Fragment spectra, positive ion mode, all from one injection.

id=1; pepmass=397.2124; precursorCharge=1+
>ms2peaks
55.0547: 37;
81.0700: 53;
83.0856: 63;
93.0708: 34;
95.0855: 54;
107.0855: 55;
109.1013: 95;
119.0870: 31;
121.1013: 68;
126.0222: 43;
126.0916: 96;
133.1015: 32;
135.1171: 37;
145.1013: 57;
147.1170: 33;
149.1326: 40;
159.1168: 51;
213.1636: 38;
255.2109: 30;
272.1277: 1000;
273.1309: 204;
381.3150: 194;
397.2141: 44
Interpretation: Low-mass fragments fit 159.1168 C12H15+, 145.1013 C11H13+, 121.1013 C9H13+, 109.1013 C8H13+, 107.0855 C8H11+, 95.0855 C7H11+, 83.0856 C6H11+, 81.0700 C6H9+. Formula candidates: C23H29N2O4+ (score 0.29, explains 84%). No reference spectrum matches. It comes off at 3.9 min.

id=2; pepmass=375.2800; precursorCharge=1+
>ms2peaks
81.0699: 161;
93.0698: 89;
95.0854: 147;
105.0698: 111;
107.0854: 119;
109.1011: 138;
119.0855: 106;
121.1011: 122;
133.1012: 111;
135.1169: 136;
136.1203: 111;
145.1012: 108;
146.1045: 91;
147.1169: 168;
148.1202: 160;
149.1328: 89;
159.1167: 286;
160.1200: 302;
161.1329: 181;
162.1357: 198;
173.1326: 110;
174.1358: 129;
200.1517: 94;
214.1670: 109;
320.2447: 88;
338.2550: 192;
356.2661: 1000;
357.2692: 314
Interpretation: Low-mass fragments fit 173.1326 C13H17+, 161.1329 C12H17+, 159.1167 C12H15+, 149.1328 C11H17+, 147.1169 C11H15+, 145.1012 C11H13+, 135.1169 C10H15+, 133.1012 C10H13+, 121.1011 C9H13+, 119.0855 C9H11+, 109.1011 C8H13+, 107.0854 C8H11+, 105.0698 C8H9+, 95.0854 C7H11+, 93.0698 C7H9+, 81.0699 C6H9+. No confident formula. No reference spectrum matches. It comes off at 4.0 min.

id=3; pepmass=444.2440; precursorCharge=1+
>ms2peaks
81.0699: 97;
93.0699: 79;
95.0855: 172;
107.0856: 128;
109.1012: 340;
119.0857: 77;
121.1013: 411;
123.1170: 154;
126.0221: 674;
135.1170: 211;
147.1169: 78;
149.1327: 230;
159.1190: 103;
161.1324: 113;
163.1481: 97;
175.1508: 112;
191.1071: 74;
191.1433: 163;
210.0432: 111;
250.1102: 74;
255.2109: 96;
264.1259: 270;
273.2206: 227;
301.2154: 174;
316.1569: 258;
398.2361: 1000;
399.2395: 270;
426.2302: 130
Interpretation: Likely formula C22H37NO6S ([M+H]+, ion C22H38NO6S+). Class: Prenol lipids. Estimated probability 0.86. It comes off at 3.9 min.
Assigned peaks: 81.0699 = C6H9+ | 93.0699 = C7H9+ | 95.0855 = C7H11+ | 107.0856 = C8H11+ | 109.1012 = C8H13+ | 119.0857 = C9H11+ | 121.1013 = C9H13+ | 123.1170 = C9H15+ | 126.0221 = C2H8NO3S+ | 135.1170 = C10H15+ | 147.1169 = C11H15+ | 149.1327 = C11H17+ | 161.1324 = C12H17+ | 163.1481 = C12H19+ | 175.1508 = C10H23S+ | 191.1071 = C12H15O2+ | 191.1433 = C13H19O+ | 210.0432 = C6H12NO5S+ | 250.1102 = C10H20NO4S+ | 255.2109 = C19H27+ | 264.1259 = C11H22NO4S+ | 273.2206 = C19H29O+ | 301.2154 = C20H29O2+ | 316.1569 = C15H26NO4S+ | 398.2361 = C21H36NO4S+ loss of CH2O2 | 426.2302 = C22H36NO5S+ loss of H2O

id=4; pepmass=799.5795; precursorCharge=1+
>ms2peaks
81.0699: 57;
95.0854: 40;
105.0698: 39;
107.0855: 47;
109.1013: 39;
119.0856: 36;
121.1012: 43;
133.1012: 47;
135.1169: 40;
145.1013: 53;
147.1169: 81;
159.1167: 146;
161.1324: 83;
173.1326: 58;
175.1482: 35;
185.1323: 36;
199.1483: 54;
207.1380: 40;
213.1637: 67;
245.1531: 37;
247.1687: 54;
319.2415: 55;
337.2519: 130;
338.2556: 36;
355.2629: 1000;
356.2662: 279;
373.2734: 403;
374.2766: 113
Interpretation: Low-mass fragments fit 173.1326 C13H17+, 161.1324 C12H17+, 159.1167 C12H15+, 147.1169 C11H15+, 145.1013 C11H13+, 81.0699 C6H9+. No confident formula. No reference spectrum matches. It comes off at 4.0 min.

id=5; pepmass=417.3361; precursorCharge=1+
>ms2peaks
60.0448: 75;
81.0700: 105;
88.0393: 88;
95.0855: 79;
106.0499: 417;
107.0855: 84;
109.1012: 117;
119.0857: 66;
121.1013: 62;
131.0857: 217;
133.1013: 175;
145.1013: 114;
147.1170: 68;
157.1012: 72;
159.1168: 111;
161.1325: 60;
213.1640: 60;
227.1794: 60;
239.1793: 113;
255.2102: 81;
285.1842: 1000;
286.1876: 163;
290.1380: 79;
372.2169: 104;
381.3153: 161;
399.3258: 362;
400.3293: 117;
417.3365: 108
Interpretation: Likely formula C27H48O5 ([M+H-2H2O]+, ion C27H45O3+). Some main peaks are unassigned, so the spectrum may be mixed. It comes off at 3.9 min.

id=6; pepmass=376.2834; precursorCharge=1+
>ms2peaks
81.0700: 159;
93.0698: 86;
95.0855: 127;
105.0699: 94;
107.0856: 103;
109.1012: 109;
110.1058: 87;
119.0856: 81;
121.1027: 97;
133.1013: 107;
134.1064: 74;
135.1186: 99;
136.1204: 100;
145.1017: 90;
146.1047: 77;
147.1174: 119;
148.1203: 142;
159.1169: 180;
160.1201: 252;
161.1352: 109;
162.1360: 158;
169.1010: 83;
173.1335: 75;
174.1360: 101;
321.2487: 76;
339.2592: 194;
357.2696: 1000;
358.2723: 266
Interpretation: Best ion formula, uncertain: C23H38NO3+. It comes off at 4.0 min.

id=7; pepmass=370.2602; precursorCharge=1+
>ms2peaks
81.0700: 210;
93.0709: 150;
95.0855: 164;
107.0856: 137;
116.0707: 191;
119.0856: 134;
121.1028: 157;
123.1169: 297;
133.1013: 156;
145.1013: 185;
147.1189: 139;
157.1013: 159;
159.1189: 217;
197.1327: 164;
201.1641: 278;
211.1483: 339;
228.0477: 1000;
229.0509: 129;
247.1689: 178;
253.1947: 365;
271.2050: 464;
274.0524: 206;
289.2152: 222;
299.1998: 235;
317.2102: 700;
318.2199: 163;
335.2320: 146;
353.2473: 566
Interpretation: Likely formula C20H32O5 ([M+NH4]+, ion C20H36NO5+). Estimated probability 0.92. It comes off at 4.0 min.
Assigned peaks: 81.0700 = C6H9+ | 93.0709 = C7H9+ | 95.0855 = C7H11+ | 107.0856 = C8H11+ | 119.0856 = C9H11+ | 123.1169 = C9H15+ | 133.1013 = C10H13+ | 145.1013 = C11H13+ | 157.1013 = C12H13+ | 197.1327 = C15H17+ | 201.1641 = C15H21+ | 253.1947 = C19H25+ | 271.2050 = C19H27O+ loss of CH9NO4 | 289.2152 = C19H29O2+ loss of CH7NO3 | 299.1998 = C20H27O2+ loss of H9NO3 | 317.2102 = C20H29O3+ loss of 2 H2O + NH3 | 318.2199 = C20H30O3+•

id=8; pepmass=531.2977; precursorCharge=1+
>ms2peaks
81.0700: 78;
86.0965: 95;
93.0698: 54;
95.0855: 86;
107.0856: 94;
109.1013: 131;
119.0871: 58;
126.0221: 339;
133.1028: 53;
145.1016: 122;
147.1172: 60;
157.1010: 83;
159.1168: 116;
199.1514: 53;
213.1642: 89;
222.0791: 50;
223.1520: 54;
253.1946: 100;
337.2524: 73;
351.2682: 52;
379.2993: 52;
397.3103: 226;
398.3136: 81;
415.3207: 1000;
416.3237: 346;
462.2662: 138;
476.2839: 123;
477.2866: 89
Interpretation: Likely formula C27H46O8S ([M+H]+, ion C27H47O8S+). It comes off at 3.8 min.

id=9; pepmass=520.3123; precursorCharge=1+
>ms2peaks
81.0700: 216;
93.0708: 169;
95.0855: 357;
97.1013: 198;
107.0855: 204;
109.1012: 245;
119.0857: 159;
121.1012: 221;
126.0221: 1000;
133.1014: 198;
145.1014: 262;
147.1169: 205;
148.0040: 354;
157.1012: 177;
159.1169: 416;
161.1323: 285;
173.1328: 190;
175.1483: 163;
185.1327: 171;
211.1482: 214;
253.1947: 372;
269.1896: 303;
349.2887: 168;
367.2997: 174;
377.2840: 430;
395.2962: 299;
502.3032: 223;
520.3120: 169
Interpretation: Losses from the precursor: H2O to 502.3032. Low-mass fragments fit 173.1328 C13H17+, 161.1323 C12H17+, 159.1169 C12H15+, 157.1012 C12H13+, 147.1169 C11H15+, 145.1014 C11H13+, 133.1014 C10H13+, 121.1012 C9H13+, 119.0857 C9H11+, 109.1012 C8H13+, 107.0855 C8H11+, 97.1013 C7H13+, 95.0855 C7H11+, 93.0708 C7H9+, 81.0700 C6H9+. Formula candidates: C29H46NO5S+ (score 0.19, explains 96%). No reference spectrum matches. It comes off at 3.8 min.

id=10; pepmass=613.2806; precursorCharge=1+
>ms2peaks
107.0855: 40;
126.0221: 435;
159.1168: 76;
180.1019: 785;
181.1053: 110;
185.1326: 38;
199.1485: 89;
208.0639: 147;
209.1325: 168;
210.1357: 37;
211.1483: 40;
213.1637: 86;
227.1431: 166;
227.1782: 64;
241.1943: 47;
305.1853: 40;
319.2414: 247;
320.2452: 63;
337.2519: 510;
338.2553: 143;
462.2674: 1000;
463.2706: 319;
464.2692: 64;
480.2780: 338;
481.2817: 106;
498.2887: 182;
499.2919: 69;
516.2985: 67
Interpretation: [M+NH4]+ of C26H45NO10S2; a weak lead is 3-Sulfocholyltaurine, CC(CCC(=O)NCCS(=O)(=O)O)C1CCC2C3C(O)CC4CC(OS(=O)(=O)O)CCC4(C)C3CC(O)C12C or something close to it. Class: Steroids and steroid derivatives. Estimated probability 0.52. It comes off at 3.9 min.
Assigned peaks: 107.0855 = C8H11+ | 126.0221 = C2H8NO3S+ | 159.1168 = C12H15+ | 180.1019 = C10H14NO2+ | 199.1485 = C15H19+ | 208.0639 = C7H14NO4S+ | 213.1637 = C16H21+ | 227.1431 = C16H19O+ | 227.1782 = C17H23+ | 241.1943 = C18H25+ | 305.1853 = C17H25N2O3+ | 462.2674 = C22H40NO9+ | 480.2780 = C22H42NO10+ | 498.2887 = C23H48NO6S2+ | 516.2985 = C26H46NO7S+ loss of H3NO3S
Structure candidates for C26H45NO10S2 [M+NH4]+, most likely first: 0.28 3-Sulfocholyltaurine, CC(CCC(=O)NCCS(=O)(=O)O)C1CCC2C3C(O)CC4CC(OS(=O)(=O)O)CCC4(C)C3CC(O)C12C | 0.14 CC(CCC(=O)NCCS(=O)(=O)O)C1CCC2C3C(OS(=O)(=O)O)CC4CC(O)CCC4(C)C3CC(O)C12C | 0.03 CC(CCC(=O)NCCS(=O)(=O)O)C1CCC2C3C(O)CC4CC(O)CCC4(C)C3CC(OS(=O)(=O)O)C12C (in silico) | 0.55 other

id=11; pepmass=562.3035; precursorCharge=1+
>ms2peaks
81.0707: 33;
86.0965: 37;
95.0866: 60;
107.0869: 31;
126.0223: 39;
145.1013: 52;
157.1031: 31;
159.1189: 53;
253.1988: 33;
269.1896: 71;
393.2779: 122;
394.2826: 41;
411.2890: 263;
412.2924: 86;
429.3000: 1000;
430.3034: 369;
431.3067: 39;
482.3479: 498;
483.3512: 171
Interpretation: Best ion formula, uncertain: C27H48NO9S+. This scan alone may not settle the call. It comes off at 3.8 min.

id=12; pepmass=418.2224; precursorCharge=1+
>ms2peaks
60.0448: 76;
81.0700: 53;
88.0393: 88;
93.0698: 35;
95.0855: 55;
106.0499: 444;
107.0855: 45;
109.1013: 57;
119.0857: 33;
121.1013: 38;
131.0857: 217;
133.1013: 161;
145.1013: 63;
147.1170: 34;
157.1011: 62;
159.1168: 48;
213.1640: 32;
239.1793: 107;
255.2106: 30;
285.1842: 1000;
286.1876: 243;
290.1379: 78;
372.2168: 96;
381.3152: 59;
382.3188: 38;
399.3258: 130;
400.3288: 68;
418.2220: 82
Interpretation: Best ion formula, uncertain: C23H32NO6+. Estimated probability 0.80. It comes off at 3.9 min.
Assigned peaks: 60.0448 = C2H6NO+ | 81.0700 = C6H9+ | 88.0393 = C3H6NO2+ | 95.0855 = C7H11+ | 106.0499 = C3H8NO3+ | 107.0855 = C8H11+ | 109.1013 = C8H13+ | 131.0857 = C10H11+ | 133.1013 = C10H13+ | 145.1013 = C11H13+ | 157.1011 = C12H13+ | 159.1168 = C12H15+ | 239.1793 = C18H23+ | 285.1842 = C19H25O2+ | 290.1379 = C16H20NO4+ | 372.2168 = C22H30NO4+ loss of CH2O2 | 418.2220 = C23H32NO6+ (precursor)

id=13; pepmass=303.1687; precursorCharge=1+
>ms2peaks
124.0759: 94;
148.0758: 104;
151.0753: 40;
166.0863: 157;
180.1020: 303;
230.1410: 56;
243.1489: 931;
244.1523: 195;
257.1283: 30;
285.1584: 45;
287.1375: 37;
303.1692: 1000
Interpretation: [M+H]+ of C17H22N2O3; a weak lead is CCC1=C(C)C(=O)NC1=Cc1[nH]c(C)c(CCC(=O)O)c1C or something close to it. Class: Tetrapyrroles and derivatives. Estimated probability 0.51. It comes off at 4.0 min.
Assigned peaks: 124.0759 = C7H10NO+ | 148.0758 = C9H10NO+ | 151.0753 = C9H11O2+ | 166.0863 = C9H12NO2+ | 180.1020 = C10H14NO2+ | 243.1489 = C15H19N2O+ loss of C2H4O2 | 285.1584 = C17H21N2O2+ loss of H2O | 303.1692 = C17H23N2O3+ (precursor)
Structure candidates for C17H22N2O3 [M+H]+, most likely first: 0.29 CCC1=C(C)C(=O)NC1=Cc1[nH]c(C)c(CCC(=O)O)c1C | 0.05 CCC1=C(CC)C(=Cc2[nH]cc(CCC(=O)O)c2C)NC1=O | 0.04 CCC1=C(C)C(=O)NC1=Cc1cc(C)c(CCCC(=O)O)[nH]1 | 0.62 other

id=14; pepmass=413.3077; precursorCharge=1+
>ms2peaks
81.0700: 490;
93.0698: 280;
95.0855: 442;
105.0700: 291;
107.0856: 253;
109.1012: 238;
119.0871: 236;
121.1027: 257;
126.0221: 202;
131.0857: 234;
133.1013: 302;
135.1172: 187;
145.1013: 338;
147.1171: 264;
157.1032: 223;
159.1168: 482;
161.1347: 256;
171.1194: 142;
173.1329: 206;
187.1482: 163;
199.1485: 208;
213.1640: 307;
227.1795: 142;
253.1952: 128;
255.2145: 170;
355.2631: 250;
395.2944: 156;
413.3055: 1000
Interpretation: Low-mass fragments fit 173.1329 C13H17+, 159.1168 C12H15+, 147.1171 C11H15+, 145.1013 C11H13+, 135.1172 C10H15+, 133.1013 C10H13+, 131.0857 C10H11+, 109.1012 C8H13+, 107.0856 C8H11+, 105.0700 C8H9+, 95.0855 C7H11+, 93.0698 C7H9+, 81.0700 C6H9+. No confident formula. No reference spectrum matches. It comes off at 3.9 min.

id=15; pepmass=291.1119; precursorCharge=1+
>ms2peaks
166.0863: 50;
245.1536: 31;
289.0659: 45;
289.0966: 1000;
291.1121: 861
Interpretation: Formula candidates: C18H15N2O2+ (score 0.57, explains 73%). If right, neutral C18H14N2O2, [M+H]+. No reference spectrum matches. It comes off at 3.9 min.

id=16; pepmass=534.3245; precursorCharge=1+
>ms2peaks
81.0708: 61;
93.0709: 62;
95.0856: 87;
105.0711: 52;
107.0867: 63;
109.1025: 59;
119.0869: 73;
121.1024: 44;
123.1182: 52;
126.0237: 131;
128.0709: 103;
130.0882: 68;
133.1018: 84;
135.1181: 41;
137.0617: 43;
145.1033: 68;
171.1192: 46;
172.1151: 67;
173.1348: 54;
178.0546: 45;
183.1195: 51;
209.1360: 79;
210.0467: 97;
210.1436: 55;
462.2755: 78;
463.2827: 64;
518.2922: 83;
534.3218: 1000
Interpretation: Low-mass fragments fit 133.1018 C10H13+, 107.0867 C8H11+, 95.0856 C7H11+, 93.0709 C7H9+, 81.0708 C6H9+. No confident formula. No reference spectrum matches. It comes off at 4.0 min.

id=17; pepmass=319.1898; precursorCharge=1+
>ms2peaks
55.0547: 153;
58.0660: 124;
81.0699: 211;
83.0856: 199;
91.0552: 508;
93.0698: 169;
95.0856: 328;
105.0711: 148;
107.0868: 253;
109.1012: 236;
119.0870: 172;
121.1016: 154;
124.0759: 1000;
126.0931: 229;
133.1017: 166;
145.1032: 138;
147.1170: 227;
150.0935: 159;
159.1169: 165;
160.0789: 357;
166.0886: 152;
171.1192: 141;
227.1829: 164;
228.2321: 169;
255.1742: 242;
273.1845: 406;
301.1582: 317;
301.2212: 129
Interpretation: Composition C19H27O4+; not identified further. It comes off at 3.9 min.

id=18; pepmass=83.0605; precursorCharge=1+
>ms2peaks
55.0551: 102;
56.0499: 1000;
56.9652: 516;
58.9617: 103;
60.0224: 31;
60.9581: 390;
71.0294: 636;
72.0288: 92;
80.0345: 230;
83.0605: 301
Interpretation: Composition C4H7N2+; not identified further. This scan alone may not settle the call. Some main peaks are unassigned, so the spectrum may be mixed. It comes off at 3.9 min.

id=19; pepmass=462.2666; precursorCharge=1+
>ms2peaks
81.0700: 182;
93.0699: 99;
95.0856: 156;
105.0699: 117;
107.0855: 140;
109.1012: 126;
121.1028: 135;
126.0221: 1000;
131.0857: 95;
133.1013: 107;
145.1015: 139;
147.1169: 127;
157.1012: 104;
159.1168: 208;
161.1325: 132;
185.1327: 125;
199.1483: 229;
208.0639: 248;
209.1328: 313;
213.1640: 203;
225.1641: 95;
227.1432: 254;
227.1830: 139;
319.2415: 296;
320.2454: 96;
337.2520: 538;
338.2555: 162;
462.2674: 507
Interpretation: Best ion formula, uncertain: C26H40NO4S+. Estimated probability 0.64. It comes off at 3.9 min.
Assigned peaks: 81.0700 = C6H9+ | 93.0699 = C7H9+ | 95.0856 = C7H11+ | 105.0699 = C8H9+ | 107.0855 = C8H11+ | 109.1012 = C8H13+ | 126.0221 = C2H8NO3S+ | 131.0857 = C10H11+ | 133.1013 = C10H13+ | 145.1015 = C11H13+ | 147.1169 = C11H15+ | 157.1012 = C12H13+ | 159.1168 = C12H15+ | 161.1325 = C12H17+ | 185.1327 = C14H17+ | 199.1483 = C15H19+ | 208.0639 = C7H14NO4S+ | 209.1328 = C16H17+ | 213.1640 = C16H21+ | 225.1641 = C17H21+ | 227.1432 = C16H19O+ | 227.1830 = C14H27S+ | 319.2415 = C24H31+ | 337.2520 = C24H33O+ | 462.2674 = C26H40NO4S+ (precursor)

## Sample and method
Sample origin: Mus musculus
Instrument: Q-Exactive
Preparation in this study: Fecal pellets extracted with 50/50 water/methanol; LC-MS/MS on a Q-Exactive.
Setting: In chamber
Material: feces
Latitude and longitude as deposited: 32.84 N, 117.26 W
Time: collection 2
Treatment: intermittent hypoxia (IHH)
Medium: high-fat diet
Extract: 50/50 water/methanol
Genotype: LDLR knockout
Cage: 5
Dose: 6 weeks
Data set: Mouse Fecal Metabolites
Tags: Mouse, Fecal, Feces
